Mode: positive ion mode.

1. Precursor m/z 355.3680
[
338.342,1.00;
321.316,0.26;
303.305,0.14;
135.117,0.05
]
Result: Precursor loses NH3 to 338.342. Assigned ions: 338.342 C22H44NO+, 135.117 C10H15+. Best ion formula, uncertain: C22H47N2O+. Estimated probability 0.81. RT = 272 s

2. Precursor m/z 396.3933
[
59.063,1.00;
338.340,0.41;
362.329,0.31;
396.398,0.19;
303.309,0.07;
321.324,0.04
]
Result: Best ion formula, uncertain: C24H50N3O+. This ion alone may not settle the call. Much of the strong signal is not assigned to this ion. RT = 272 s

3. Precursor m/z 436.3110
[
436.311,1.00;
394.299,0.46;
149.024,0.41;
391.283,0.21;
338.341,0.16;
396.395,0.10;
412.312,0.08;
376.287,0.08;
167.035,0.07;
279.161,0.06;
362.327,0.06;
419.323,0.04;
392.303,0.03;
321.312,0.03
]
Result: Best ion formula, uncertain: C29H43NP+. May be an in-source fragment. RT = 273 s

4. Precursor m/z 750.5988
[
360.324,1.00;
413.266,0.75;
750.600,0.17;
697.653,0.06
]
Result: Formula candidates: C41H85NO8P+, score 0.32. RT = 274 s

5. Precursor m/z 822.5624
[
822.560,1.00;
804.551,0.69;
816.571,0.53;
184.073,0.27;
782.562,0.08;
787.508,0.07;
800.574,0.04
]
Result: Likely the lipid PC 38:6;O (C46H80NO9P, [M+H]+). This scan alone may not settle the call. Estimated probability 0.80. RT = 274 s

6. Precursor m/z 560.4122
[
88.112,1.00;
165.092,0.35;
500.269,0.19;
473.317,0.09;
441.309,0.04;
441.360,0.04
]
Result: Small ions: 88.112 C5H14N+. Formula candidates: C30H58NO8+, score 0.10; C34H58NO3S+, score 0.09. RT = 282 s

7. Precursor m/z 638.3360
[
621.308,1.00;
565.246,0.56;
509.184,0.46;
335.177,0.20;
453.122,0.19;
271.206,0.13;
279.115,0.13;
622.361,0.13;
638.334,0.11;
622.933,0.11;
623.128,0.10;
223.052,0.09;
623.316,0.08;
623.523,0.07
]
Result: Main product ions: 621.308 C33H51O7P2+, 565.246 C29H43O7P2+, 509.184 C25H35O7P2+, 335.177 C19H28O3P+. Best ion formula, uncertain: C33H54NO7P2+. Estimated probability 0.59. RT = 283 s.
Ranked candidates for C33H50O7P2 [M+NH4]+: CC(C)(C)c1ccc(OP2OCC3(CO2)COP(=O)(Oc2ccc(C(C)(C)C)cc2C(C)(C)C)OC3)c(C(C)(C)C)c1, p=0.39; something else, p=0.61

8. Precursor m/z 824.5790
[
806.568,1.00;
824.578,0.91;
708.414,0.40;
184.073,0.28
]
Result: Precursor loses H2O to 806.568. Main product ions: 806.568 C46H81NO8P+, 184.073 C5H15NO4P+. Best ion formula, uncertain: C46H83NO9P+. Estimated probability 0.59. RT = 284 s

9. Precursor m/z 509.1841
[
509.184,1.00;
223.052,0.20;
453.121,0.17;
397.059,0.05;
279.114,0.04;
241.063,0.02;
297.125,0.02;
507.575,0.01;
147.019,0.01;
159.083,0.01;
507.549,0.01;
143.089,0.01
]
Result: Reads as metal adduct ion. Estimated probability 0.66. RT = 285 s

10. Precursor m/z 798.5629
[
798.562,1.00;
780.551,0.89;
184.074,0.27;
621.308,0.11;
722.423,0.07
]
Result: Main product ions: 780.551 C44H79NO8P+, 184.074 C5H15NO4P+. Ion C44H81NO9P+, likely [M+H]+ of C44H80NO9P; structure open. Class: Glycerophospholipids. Estimated probability 0.87. RT = 286 s

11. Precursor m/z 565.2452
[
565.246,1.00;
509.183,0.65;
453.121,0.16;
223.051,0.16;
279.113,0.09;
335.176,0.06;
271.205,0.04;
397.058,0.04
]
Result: Precursor loses C4H8 to 509.183. Fragment formulas: 509.183 C25H35O7P2+, 453.121 C21H27O7P2+. Best ion formula, uncertain: C29H43O7P2+. Estimated probability 0.58. RT = 288 s

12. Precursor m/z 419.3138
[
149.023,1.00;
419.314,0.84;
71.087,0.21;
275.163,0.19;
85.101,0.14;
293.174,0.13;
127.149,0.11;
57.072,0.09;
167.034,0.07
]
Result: Likely Diisononyl phthalate, CC(C)CCCCCCOC(=O)c1ccccc1C(=O)OCCCCCCC(C)C or a close isomer (C26H42O4, [M+H]+). Estimated probability 0.76. RT = 290 s.
Ranked candidates for C26H42O4 [M+H]+: Diisononyl phthalate, CC(C)CCCCCCOC(=O)c1ccccc1C(=O)OCCCCCCC(C)C, p=0.76; Bis(3,5,5-trimethylhexyl) phthalate, CC(CCOC(=O)c1ccccc1C(=O)OCCC(C)CC(C)(C)C)CC(C)(C)C, p=0.08; something else, p=0.16

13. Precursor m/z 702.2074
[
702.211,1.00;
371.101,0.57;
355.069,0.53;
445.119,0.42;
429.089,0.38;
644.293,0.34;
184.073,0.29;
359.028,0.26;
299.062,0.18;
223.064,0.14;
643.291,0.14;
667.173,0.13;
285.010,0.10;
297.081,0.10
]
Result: Reads as siloxane background ion. Estimated probability 0.95. RT = 292 s

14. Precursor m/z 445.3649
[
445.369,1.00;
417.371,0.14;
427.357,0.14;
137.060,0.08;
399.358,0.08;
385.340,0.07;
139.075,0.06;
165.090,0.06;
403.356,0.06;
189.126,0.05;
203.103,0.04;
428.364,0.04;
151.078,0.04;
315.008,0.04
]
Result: Precursor loses H2O to 427.357, CO to 417.371, C2H2O to 403.356. Best ion formula, uncertain: C29H49O3+. This scan alone may not settle the call. RT = 300 s

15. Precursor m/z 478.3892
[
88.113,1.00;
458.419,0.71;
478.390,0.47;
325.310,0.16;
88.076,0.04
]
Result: Best ion formula, uncertain: C29H52NO4+. This scan alone may not settle the call. RT = 301 s

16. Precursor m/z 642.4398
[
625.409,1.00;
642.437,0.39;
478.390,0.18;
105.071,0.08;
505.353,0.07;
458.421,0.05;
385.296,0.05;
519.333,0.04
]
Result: Assigned ions: 625.409 C38H57O7+, 519.333 C30H47O7+, 505.353 C30H49O6+, 478.390 C29H52NO4+, 385.296 C22H41O5+, 105.071 C8H9+. Best ion formula, uncertain: C38H60NO7+. Estimated probability 0.51. RT = 301 s.
Ranked candidates for C38H56O7 [M+NH4]+: CCCCCCCCCCCCCCCC(=O)OCC(O)C1OC(c2ccc(C)cc2)OC2COC(c3ccc(C)cc3)OC21 (in silico), p=0.10; something else, p=0.90

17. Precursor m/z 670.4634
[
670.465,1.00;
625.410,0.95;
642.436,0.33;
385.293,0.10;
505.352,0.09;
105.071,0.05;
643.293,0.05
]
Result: Precursor loses C2H4 to 642.436, C2H7N to 625.410. Small ions: 105.071 C8H9+. RT = 301 s

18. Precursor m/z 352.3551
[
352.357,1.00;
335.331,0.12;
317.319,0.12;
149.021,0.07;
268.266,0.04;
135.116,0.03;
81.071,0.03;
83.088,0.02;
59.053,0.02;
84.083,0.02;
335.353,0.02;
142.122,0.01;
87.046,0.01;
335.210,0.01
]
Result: Precursor loses NH3 to 335.331, H2O + NH3 to 317.319. RT = 303 s

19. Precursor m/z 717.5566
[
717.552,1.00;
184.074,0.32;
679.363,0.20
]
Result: Best ion formula, uncertain: C39H78N2O7P+. This scan alone may not settle the call. Estimated probability 0.68. RT = 304 s

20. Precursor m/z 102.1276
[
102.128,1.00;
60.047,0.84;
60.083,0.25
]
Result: Best ion formula, uncertain: C6H16N+. RT = 305 s

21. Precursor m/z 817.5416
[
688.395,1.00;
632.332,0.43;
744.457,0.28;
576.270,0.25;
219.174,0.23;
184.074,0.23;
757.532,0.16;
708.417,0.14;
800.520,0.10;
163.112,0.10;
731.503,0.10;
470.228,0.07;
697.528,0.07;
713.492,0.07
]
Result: Precursor loses NH3 to 800.520. Best ion formula, uncertain: C48H73N4O7+. This scan alone may not settle the call. Estimated probability 0.63. RT = 309 s

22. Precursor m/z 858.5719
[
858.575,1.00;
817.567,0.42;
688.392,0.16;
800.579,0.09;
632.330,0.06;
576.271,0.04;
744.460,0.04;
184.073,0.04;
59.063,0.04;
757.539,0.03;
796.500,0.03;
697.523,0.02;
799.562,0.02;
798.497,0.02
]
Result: Best ion formula, uncertain: C50H76N5O7+. This ion alone may not settle the call. RT = 309 s

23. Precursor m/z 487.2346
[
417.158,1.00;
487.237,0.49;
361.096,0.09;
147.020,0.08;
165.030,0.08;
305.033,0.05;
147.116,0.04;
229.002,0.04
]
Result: Assigned ions: 417.158 C19H31O6P2+, 361.096 C15H23O6P2+, 305.033 C11H15O6P2+, 229.002 C5H11O6P2+, 147.116 C11H15+, 147.020 C5H8O3P+. Ion C24H41O6P2+, likely [M+H]+ of C24H40O6P2; structure open. Estimated probability 0.78. RT = 314 s.
Ranked candidates for C24H40O6P2 [M+H]+: CC(C)(C)COP1OCC2(CO1)COP(Oc1ccc(C(C)(C)C)cc1C(C)(C)C)OC2 (in silico), p=0.20; something else, p=0.80

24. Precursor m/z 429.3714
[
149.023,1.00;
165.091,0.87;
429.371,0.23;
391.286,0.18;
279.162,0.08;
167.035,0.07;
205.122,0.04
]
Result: Best ion formula, uncertain: C29H49O2+. This scan alone may not settle the call. Much of the strong signal is not assigned to this ion. RT = 319 s

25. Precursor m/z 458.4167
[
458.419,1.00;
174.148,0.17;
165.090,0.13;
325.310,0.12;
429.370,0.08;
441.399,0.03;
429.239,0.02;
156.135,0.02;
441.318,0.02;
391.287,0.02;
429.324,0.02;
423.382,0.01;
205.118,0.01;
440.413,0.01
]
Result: Best ion formula, uncertain: C27H56NO4+. This scan alone may not settle the call. Estimated probability 0.63. RT = 319 s

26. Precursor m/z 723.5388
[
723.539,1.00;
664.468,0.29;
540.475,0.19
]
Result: Precursor loses C3H9N to 664.468. A weak lead: SM 34:2;O2, C39H77N2O6P, [M+Na]+. Estimated probability 0.55. RT = 320 s

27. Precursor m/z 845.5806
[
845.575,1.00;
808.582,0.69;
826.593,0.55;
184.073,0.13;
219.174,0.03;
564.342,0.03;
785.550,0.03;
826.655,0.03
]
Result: Best ion formula, uncertain: C48H82N2O8P+. This ion alone may not settle the call. Much of the strong signal is not assigned to this ion. RT = 322 s

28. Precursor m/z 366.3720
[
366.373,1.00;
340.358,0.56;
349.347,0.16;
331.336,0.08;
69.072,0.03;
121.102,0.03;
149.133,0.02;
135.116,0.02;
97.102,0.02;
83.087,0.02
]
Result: Precursor loses NH3 to 349.347, H2O + NH3 to 331.336. A weak lead: FA 24:1 amide, C24H47NO, [M+H]+. Estimated probability 0.60. RT = 325 s

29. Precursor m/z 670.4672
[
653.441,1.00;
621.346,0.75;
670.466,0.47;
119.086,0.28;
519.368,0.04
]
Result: Precursor loses NH3 to 653.441. Ion C40H64NO7+, likely [M+NH4]+ of C40H60O7; structure open. This scan alone may not settle the call. Estimated probability 0.74. RT = 326 s.
Ranked candidates for C40H60O7 [M+NH4]+: CCCCCCCCCCCCCCCCCC(=O)OCC(O)C1OC(c2ccc(C)cc2)OC2COC(c3ccc(C)cc3)OC21, p=0.30; something else, p=0.70

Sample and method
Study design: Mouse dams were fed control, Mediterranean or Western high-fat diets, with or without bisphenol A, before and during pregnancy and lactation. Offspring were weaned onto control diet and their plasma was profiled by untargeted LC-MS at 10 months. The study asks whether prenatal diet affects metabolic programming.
Sample metadata: run type: pooled QC
Data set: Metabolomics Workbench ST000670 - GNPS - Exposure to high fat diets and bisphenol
